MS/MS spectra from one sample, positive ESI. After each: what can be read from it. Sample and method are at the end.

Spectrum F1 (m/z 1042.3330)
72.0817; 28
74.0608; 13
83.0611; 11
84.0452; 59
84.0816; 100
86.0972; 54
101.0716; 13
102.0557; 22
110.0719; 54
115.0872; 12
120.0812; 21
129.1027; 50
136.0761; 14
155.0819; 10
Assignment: By mass alone: 120.0812 C8H10N+, 115.0872 C5H11N2O+, 110.0719 C5H8N3+, 102.0557 C4H8NO2+, 101.0716 C4H9N2O+, 86.0972 C5H12N+, 84.0816 C5H10N+, 84.0452 C4H6NO+, 83.0611 C4H7N2+, 74.0608 C3H8NO+, 72.0817 C4H10N+. Retention time: 2.3 min.

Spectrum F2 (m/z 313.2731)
57.0344; 11 C3H5O+
57.0708; 31 C4H9+
67.0552; 6 C5H7+
69.0708; 6 C5H9+
71.0865; 19 C5H11+
81.0707; 12 C6H9+
83.0863; 6 C6H11+
85.1021; 11 C6H13+
91.0549; 12 C7H7+
95.0862; 17 C7H11+
109.1018; 5 C8H13+
160.8016; 5
301.7691; 5
313.2744; 100 C19H37O3+ (precursor)
Assignment: Probably MG 16:0, C19H38O4, as [M+H-H2O]+. Confidence 0.89. Retention time: 4.3 min.

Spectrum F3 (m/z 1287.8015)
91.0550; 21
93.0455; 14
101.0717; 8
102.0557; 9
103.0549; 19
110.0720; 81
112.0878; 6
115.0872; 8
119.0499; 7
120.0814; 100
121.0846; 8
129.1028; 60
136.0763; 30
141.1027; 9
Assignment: By mass alone: 120.0814 C8H10N+, 115.0872 C5H11N2O+, 110.0720 C5H8N3+, 103.0549 C8H7+, 102.0557 C4H8NO2+, 101.0717 C4H9N2O+, 93.0455 C5H5N2+, 91.0550 C7H7+. Retention time: 5.9 min.

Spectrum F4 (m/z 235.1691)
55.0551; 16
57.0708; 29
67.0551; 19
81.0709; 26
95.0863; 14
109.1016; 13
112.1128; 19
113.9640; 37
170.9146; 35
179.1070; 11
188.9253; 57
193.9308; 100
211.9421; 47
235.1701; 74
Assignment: Ion formula probably C15H23O2+. Much of the strong signal is not assigned to this ion. Retention time: 5.9 min.

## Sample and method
Organism or sample type: Mus musculus
MS platform: Q Exactive Plus
Study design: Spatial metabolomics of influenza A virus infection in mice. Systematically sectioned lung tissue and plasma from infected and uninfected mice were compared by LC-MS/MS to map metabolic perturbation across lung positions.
Treatment: influenza A virus infection
Material: lung tissue
Method: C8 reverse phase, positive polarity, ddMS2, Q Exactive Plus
Health: influenza
Latitude and longitude as deposited: 35.19 N, 97.44 W
Extract: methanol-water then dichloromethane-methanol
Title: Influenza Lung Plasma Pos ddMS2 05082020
